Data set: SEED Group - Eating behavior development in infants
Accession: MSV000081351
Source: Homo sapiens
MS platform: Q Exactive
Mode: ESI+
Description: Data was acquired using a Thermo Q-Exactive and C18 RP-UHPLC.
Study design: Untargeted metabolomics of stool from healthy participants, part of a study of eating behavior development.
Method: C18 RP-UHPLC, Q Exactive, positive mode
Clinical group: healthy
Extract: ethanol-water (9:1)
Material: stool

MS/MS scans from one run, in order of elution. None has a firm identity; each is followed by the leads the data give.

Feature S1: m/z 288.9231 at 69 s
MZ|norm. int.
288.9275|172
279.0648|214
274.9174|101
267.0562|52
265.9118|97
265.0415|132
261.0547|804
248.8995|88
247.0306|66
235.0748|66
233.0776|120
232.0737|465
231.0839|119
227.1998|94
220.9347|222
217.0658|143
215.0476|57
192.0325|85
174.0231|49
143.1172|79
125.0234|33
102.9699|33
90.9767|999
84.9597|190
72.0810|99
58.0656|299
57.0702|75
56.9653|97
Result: By mass alone: 72.0810 C4H10N+, 58.0656 C3H8N+, 57.0702 C4H9+. No formula scored well. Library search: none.

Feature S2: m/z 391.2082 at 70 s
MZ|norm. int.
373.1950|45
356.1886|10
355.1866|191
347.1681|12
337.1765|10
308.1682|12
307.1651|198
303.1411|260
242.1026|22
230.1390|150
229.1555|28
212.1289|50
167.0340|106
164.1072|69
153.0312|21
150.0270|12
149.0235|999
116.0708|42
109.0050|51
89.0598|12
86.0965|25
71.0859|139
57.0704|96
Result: Likely formula C17H30N2O8 ([M+H]+, ion C17H31N2O8+). A better scan would help confirm this.
Peak formulas, by exact mass: 355.1866: C17H27N2O6+ (2 H2O lost); 307.1651: C16H23N2O4+ (CH8O4 lost); 230.1390: C11H20NO4+; 212.1289: C11H18NO3+; 167.0340: C8H7O4+; 164.1072: C10H14NO+; 149.0235: C8H5O3+; 116.0708: C5H10NO2+; 71.0859: C5H11+; 57.0704: C4H9+
Structure candidates for C17H30N2O8 [M+H]+, most likely first: 0.13 CC(C)CC(NCC(=O)C(O)C(O)C(O)CO)C(=O)N1CCCC1C(=O)O (in silico); 0.87 other

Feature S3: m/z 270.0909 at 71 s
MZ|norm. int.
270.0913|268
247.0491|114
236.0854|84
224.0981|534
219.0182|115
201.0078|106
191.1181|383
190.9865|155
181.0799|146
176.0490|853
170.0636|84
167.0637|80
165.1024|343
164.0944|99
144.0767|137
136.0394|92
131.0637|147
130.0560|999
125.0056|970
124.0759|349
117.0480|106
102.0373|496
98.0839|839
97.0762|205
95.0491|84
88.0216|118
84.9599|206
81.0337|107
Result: Likely formula C11H15N3O3S ([M+H]+, ion C11H16N3O3S+).
Peak formulas, by exact mass: 270.0913: precursor; 191.1181: C11H15N2O+ (HNO2S lost); 181.0799: C9H13N2S+ (C2H3NO3 lost); 176.0490: C5H10N3O2S+ (C6H6O lost); 170.0636: C8H12NOS+; 167.0637: C8H11N2S+; 165.1024: C9H13N2O+; 144.0767: C5H10N3O2+; 136.0394: C7H6NO2+; 131.0637: C5H11N2S+; 125.0056: C6H5OS+; 124.0759: C7H10NO+; 117.0480: C4H9N2S+; 102.0373: C4H8NS+; 97.0762: C5H9N2+; 95.0491: C6H7O+; 88.0216: C3H6NS+; 81.0337: C5H5O+

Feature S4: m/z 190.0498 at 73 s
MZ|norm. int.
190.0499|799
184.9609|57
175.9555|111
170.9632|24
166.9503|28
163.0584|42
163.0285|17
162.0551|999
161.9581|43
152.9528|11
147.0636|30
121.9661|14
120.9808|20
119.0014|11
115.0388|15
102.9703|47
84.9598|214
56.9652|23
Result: [M+H]+ of C10H7NO3, probably Kynurenic acid, O=C(O)c1cc(=O)c2ccccc2[nH]1.
Peak formulas, by exact mass: 190.0499: precursor; 162.0551: C9H8NO2+ (CO lost)
Structure candidates for C10H7NO3 [M+H]+, most likely first: 0.72 Kynurenic acid, O=C(O)c1cc(=O)c2ccccc2[nH]1; 0.04 8-hydroxy-2-quinolinecarboxylic acid, O=C(O)c1ccc2cccc(O)c2n1; 0.24 other

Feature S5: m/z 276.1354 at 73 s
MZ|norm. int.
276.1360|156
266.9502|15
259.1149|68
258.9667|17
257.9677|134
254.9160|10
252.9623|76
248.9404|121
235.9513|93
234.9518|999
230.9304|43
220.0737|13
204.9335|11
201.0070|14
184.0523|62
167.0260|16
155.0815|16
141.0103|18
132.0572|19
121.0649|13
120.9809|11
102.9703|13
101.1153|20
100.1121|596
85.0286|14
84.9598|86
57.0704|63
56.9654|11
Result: By mass alone: 100.1121 C6H14N+, 57.0704 C4H9+. No formula scored well. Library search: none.

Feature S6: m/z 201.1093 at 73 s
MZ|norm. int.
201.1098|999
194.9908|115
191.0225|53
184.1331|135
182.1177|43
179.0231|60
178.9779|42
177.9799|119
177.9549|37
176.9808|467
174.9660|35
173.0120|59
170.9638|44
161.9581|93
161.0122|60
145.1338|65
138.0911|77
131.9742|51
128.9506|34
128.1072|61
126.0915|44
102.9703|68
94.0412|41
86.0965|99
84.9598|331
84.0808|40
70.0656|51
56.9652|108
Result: By mass alone: 128.1072 C7H14NO+, 126.0915 C7H12NO+, 84.0808 C5H10N+. No formula scored well. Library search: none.

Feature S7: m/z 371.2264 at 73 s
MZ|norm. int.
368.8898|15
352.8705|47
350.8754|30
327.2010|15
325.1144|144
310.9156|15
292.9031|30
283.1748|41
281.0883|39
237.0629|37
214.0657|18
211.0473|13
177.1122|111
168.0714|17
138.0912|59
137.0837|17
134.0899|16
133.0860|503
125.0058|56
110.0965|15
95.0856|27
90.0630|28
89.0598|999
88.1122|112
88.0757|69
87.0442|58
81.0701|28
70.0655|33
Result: [M+H]+ of C16H34O9, probably Octaethylene glycol, OCCOCCOCCOCCOCCOCCOCCOCCO.
Peak formulas, by exact mass: 283.1748: C12H27O7+ from *OCCOCCOCCOCCOCCOCCO; 177.1122: C8H17O4+ from *CCOCCOCCOCCO; 89.0598: C4H9O2+ from *CCOCCO; 87.0442: C4H7O2+
Structure candidates for C16H34O9 [M+H]+, most likely first: 0.82 Octaethylene glycol, OCCOCCOCCOCCOCCOCCOCCOCCO; 0.18 other

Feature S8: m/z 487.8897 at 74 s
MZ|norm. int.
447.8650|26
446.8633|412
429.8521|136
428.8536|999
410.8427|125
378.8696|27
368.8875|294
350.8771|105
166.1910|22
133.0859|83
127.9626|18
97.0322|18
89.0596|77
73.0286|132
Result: Reads as inorganic or metal-containing ion.

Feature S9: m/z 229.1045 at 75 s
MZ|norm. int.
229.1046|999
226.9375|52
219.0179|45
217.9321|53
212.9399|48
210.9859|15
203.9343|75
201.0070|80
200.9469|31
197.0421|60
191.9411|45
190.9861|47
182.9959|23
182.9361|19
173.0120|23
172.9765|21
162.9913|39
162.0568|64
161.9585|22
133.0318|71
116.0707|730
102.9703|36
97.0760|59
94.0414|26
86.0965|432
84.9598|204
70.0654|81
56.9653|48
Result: By mass alone: 97.0760 C5H9N2+, 86.0965 C5H12N+, 70.0654 C4H8N+. No formula scored well. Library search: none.

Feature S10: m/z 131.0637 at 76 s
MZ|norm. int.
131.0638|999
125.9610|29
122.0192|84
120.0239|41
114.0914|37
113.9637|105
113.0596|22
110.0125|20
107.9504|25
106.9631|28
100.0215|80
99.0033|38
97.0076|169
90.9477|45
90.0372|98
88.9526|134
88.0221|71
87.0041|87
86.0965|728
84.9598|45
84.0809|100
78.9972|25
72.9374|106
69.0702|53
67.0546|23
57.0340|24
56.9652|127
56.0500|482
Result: Ion formula probably C5H11N2S+. The call may need more than this one scan.

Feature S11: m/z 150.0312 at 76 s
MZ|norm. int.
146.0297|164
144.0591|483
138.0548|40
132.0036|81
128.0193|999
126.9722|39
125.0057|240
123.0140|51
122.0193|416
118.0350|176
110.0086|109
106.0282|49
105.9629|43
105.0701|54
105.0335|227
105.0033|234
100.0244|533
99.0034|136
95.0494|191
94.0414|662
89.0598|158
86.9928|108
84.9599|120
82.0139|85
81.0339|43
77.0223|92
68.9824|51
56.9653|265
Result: By mass alone: 89.0598 C4H9O2+. No formula scored well. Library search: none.

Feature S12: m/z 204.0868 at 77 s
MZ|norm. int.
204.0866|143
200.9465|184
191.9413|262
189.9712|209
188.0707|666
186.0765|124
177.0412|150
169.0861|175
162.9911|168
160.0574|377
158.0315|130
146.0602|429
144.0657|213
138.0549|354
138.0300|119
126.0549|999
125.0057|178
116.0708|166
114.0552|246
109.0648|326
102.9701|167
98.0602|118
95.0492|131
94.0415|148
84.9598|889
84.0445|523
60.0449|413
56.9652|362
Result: The ion is C8H14NO5+.

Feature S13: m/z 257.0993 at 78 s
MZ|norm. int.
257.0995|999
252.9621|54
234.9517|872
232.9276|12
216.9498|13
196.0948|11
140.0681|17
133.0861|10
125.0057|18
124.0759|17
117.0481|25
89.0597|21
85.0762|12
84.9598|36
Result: Ion formula probably C10H18NaO6+. Another ion of the same compound would help confirm this.

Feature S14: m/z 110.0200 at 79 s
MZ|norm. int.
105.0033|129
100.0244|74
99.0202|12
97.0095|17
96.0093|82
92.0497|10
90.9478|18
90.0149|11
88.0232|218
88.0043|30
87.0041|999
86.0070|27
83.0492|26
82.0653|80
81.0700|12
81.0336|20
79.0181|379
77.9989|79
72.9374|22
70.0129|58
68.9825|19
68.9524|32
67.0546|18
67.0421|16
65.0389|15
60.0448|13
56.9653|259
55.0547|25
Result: No formula scored well. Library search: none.

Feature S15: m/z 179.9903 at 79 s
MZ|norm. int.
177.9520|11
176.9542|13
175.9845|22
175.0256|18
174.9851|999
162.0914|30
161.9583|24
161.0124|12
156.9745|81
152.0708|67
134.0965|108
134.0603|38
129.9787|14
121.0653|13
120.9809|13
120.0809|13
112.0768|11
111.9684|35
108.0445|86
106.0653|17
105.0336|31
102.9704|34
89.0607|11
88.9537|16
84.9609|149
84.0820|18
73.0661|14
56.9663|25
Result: No formula scored well. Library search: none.
